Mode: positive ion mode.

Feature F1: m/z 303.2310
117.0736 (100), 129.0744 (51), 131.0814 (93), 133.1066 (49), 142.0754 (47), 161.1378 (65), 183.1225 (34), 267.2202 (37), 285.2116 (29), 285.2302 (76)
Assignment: No annotation. RT = 9.1 min

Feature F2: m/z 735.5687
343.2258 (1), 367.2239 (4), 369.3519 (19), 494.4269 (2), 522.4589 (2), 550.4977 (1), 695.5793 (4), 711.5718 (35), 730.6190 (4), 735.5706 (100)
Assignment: A weak lead: CE 22:6;O, C49H76O3, [M+Na]+. RT = 9.1 min.
Annotated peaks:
m/z 735.5706 precursor
m/z 695.5793 C49H75O2+ loss of HNaO
m/z 369.3519 C27H45+

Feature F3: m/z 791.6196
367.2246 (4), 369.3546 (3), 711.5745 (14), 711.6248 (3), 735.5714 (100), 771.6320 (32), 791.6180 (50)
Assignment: Ion formula probably C49H84NaO6+. This ion alone may not settle the call. RT = 9.1 min

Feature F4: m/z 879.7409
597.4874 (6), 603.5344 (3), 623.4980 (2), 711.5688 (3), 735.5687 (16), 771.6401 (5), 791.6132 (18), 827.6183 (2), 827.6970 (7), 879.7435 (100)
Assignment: Ion formula probably C57H99O6+. This scan alone may not settle the call. RT = 9.1 min

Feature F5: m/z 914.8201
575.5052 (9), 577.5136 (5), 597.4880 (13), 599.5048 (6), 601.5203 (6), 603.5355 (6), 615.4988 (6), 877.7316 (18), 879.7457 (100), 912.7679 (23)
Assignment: The ion is C58H108NO6+. Some main peaks are unassigned, so the spectrum may be mixed. RT = 9.1 min

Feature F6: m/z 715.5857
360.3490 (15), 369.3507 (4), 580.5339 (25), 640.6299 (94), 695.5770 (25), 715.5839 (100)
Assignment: The ion is C43H80NaO6+. This ion alone may not settle the call. Some main peaks are unassigned, so the spectrum may be mixed. RT = 9.2 min

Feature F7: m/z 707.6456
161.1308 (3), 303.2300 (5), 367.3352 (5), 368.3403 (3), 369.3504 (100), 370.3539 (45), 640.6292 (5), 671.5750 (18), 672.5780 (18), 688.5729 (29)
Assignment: Tentative formulas, best first: C47H83N2O2+ (61% of fragment height). Assuming C47H83N2O2+: fragments: 369.3504 C27H45+, 367.3352 C27H43+, 303.2300 C20H31O2+. RT = 9.2 min

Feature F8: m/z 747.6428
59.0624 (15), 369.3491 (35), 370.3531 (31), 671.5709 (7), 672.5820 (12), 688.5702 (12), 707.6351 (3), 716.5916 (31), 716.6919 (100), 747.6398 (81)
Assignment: The ion is C49H83N2O3+. This ion alone may not settle the call. RT = 9.2 min

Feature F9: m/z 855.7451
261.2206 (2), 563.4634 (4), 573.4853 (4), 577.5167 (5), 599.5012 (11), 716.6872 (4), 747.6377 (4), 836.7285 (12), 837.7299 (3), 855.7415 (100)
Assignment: Likely formula C55H98O6 ([M+H]+, ion C55H99O6+). Class: Glycerolipids. RT = 9.2 min.
Annotated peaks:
m/z 855.7415 precursor
m/z 836.7285 C55H96O5+•
m/z 599.5012 C39H67O4+
m/z 577.5167 C37H69O4+
m/z 573.4853 C37H65O4+
m/z 563.4634 C35H63O5+
m/z 261.2206 C18H29O+

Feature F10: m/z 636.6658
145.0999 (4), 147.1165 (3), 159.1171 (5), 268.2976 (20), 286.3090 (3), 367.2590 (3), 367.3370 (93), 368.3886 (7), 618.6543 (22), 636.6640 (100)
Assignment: The ion is C42H86NO2+. This scan alone may not settle the call. RT = 9.2 min

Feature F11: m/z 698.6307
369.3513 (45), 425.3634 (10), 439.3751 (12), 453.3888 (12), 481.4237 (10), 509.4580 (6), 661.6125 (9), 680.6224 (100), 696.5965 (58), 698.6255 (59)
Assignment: Ion formula probably C42H84NO6+. RT = 9.2 min

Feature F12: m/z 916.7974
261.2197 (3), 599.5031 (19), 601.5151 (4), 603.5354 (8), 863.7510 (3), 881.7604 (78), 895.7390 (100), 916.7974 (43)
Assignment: Ion formula probably C57H106NO7+. RT = 9.3 min

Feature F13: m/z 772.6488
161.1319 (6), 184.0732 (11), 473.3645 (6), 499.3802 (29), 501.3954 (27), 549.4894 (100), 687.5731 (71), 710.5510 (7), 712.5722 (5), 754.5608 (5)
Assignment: Ion formula probably C48H86NO6+. RT = 9.3 min.
Annotated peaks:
m/z 687.5731 C47H75O3+ loss of CH11NO3
m/z 501.3954 C32H53O4+
m/z 499.3802 C32H51O4+
m/z 473.3645 C30H49O4+
m/z 184.0732 C9H12O4+•
m/z 161.1319 C12H17+

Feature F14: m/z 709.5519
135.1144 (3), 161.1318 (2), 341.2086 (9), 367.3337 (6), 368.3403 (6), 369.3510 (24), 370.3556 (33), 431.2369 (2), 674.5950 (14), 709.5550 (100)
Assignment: Small ions: 161.1318 C12H17+. RT = 9.4 min

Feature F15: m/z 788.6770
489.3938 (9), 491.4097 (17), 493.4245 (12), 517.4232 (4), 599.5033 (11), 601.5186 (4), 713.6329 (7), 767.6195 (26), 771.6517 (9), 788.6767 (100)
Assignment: The ion is C49H90NO6+. RT = 9.4 min.
Annotated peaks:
m/z 788.6767 precursor
m/z 771.6517 C49H87O6+ loss of NH3
m/z 713.6329 C46H83NO4+•
m/z 601.5186 C39H69O4+
m/z 599.5033 C39H67O4+
m/z 517.4232 C33H57O4+
m/z 493.4245 C31H57O4+
m/z 491.4097 C31H55O4+
m/z 489.3938 C31H53O4+

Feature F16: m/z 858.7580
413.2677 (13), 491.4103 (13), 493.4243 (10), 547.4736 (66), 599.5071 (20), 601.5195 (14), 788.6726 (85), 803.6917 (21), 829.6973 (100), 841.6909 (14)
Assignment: The ion is C54H100NO6+. RT = 9.4 min.
Annotated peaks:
m/z 788.6726 C49H90NO6+ loss of C5H10
m/z 601.5195 C39H69O4+
m/z 547.4736 C35H63O4+
m/z 493.4243 C31H57O4+
m/z 491.4103 C31H55O4+
m/z 413.2677 C26H37O4+

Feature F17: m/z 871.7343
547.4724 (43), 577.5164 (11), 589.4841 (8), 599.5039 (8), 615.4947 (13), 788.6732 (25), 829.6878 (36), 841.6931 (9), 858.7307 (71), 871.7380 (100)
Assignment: Ion formula probably C55H99O7+. This ion alone may not settle the call. RT = 9.4 min.
Annotated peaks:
m/z 871.7380 precursor
m/z 858.7307 C54H98O7+•
m/z 841.6931 C53H93O7+ loss of C2H6
m/z 829.6878 C52H93O7+ loss of C3H6
m/z 615.4947 C39H67O5+
m/z 599.5039 C39H67O4+
m/z 589.4841 C37H65O5+
m/z 577.5164 C37H69O4+
m/z 547.4724 C35H63O4+

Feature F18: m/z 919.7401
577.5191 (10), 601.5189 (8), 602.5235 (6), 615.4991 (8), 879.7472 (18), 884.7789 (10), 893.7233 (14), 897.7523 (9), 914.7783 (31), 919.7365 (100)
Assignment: The ion is C57H100NaO7+. This ion alone may not settle the call. RT = 9.4 min

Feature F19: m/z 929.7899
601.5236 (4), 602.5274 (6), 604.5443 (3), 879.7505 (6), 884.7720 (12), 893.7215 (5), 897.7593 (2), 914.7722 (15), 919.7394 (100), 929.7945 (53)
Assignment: Ion formula probably C57H105N2O7+. This ion alone may not settle the call. Some main peaks are unassigned, so the spectrum may be mixed. RT = 9.4 min

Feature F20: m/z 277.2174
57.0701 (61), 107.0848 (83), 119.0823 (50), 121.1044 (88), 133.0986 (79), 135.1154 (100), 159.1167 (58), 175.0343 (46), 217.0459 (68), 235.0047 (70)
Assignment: Small ions: 159.1167 C12H15+, 107.0848 C8H11+, 57.0701 C4H9+. RT = 9.4 min

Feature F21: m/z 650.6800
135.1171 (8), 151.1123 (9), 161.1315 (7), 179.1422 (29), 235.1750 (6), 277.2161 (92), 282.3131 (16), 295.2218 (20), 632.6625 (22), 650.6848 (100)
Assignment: Tentative formulas, best first: C43H88NO2+ (51% of fragment height). Assuming C43H88NO2+: fragment formulas: 179.1422 C12H19O+, 161.1315 C12H17+, 151.1123 C10H15O+, 135.1171 C10H15+. RT = 9.4 min

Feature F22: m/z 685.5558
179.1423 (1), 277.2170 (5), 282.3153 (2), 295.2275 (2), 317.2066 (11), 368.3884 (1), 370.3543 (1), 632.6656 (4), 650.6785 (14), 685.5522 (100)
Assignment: Ion formula probably C45H74NaO3+. This scan alone may not settle the call. RT = 9.4 min

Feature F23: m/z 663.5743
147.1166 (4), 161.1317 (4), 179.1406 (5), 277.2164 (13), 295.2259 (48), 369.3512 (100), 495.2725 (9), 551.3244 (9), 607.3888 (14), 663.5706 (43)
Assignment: Likely formula C45H74O3 ([M+H]+, ion C45H75O3+). RT = 9.4 min.
Possible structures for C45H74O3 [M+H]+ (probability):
CCCCCc1oc(CCCCCCC(=O)OC2CCC3(C)C(=CCC4C3CCC3(C)C(C(C)CCCC(C)C)CCC43)C2)c(C)c1C, p=0.14
none of these, p=0.86
Annotated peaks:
m/z 663.5706 precursor
m/z 369.3512 C27H45+
m/z 295.2259 C18H31O3+
m/z 277.2164 C18H29O2+
m/z 161.1317 C12H17+
m/z 147.1166 C11H15+

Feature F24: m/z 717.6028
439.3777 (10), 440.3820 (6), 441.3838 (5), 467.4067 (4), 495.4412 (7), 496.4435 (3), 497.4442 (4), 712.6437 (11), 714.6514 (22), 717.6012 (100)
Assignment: The ion is C43H82NaO6+. This ion alone may not settle the call. RT = 9.4 min

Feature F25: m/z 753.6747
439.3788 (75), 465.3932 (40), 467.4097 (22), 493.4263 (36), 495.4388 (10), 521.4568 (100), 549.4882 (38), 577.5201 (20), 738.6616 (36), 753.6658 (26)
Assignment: Ion formula probably C45H89N2O6+. This ion alone may not settle the call. RT = 9.5 min.
Annotated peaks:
m/z 753.6658 precursor
m/z 577.5201 C37H69O4+
m/z 549.4882 C35H65O4+
m/z 521.4568 C33H61O4+
m/z 495.4388 C31H59O4+
m/z 493.4263 C31H57O4+
m/z 467.4097 C29H55O4+
m/z 465.3932 C29H53O4+
m/z 439.3788 C27H51O4+

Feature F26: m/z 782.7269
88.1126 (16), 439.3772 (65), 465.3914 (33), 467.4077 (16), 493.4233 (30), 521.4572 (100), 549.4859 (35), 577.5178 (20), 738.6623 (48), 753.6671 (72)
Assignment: The ion is C48H96NO6+. RT = 9.5 min

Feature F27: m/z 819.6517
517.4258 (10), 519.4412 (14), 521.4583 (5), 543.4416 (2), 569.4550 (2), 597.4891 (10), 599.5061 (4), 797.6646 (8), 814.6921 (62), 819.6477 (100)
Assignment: The ion is C51H88NaO6+. This ion alone may not settle the call. RT = 9.5 min

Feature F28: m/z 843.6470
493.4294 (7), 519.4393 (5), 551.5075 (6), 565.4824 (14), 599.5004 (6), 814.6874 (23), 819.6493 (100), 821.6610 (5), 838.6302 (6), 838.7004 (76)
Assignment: Ion formula probably C53H88NaO6+. RT = 9.5 min

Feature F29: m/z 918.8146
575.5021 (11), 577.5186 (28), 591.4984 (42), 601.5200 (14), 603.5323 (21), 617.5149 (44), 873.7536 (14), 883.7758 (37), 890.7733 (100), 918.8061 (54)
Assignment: The ion is C57H108NO7+. Class: Glycerolipids. This scan alone may not settle the call. RT = 9.5 min.
Annotated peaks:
m/z 918.8061 precursor
m/z 883.7758 C57H103O6+ loss of H2O + NH3
m/z 873.7536 C55H101O7+ loss of C2H7N
m/z 617.5149 C39H69O5+
m/z 603.5323 C39H71O4+
m/z 601.5200 C39H69O4+
m/z 591.4984 C37H67O5+
m/z 577.5186 C37H69O4+
m/z 575.5021 C37H67O4+

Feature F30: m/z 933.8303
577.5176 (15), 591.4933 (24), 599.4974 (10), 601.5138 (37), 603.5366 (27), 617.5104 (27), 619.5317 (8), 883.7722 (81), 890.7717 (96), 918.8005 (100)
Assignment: Ion formula probably C62H109O5+. RT = 9.5 min.
Annotated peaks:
m/z 918.8005 C61H106O5+•
m/z 890.7717 C59H102O5+•
m/z 619.5317 C39H71O5+
m/z 617.5104 C39H69O5+
m/z 603.5366 C39H71O4+
m/z 577.5176 C37H69O4+

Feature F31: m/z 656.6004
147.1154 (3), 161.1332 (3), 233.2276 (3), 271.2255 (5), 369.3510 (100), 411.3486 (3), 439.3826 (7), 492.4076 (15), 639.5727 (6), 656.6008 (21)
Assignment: Likely formula C43H74O3 ([M+NH4]+, ion C43H78NO3+). RT = 9.5 min.
Annotated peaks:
m/z 656.6008 precursor
m/z 639.5727 C43H75O3+ loss of NH3
m/z 369.3510 C27H45+
m/z 271.2255 C16H31O3+

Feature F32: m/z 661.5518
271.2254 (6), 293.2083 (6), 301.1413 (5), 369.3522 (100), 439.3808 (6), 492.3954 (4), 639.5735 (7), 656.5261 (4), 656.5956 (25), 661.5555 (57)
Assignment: Likely formula C43H74O3 ([M+Na]+, ion C43H74NaO3+). This ion alone may not settle the call. RT = 9.5 min.
Annotated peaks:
m/z 661.5555 precursor
m/z 369.3522 C27H45+
m/z 293.2083 C16H30NaO3+
m/z 271.2254 C16H31O3+

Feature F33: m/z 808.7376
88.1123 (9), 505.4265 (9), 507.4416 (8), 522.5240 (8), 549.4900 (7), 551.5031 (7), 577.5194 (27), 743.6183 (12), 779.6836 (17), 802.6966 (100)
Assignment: Ion formula probably C50H98NO6+. RT = 9.5 min

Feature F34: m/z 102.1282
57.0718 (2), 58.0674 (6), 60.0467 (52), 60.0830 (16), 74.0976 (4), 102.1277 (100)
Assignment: Ion formula probably C6H16N+. RT = 9.5 min

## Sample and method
Run type: pooled QC
Method: QTOF positive mode
Project: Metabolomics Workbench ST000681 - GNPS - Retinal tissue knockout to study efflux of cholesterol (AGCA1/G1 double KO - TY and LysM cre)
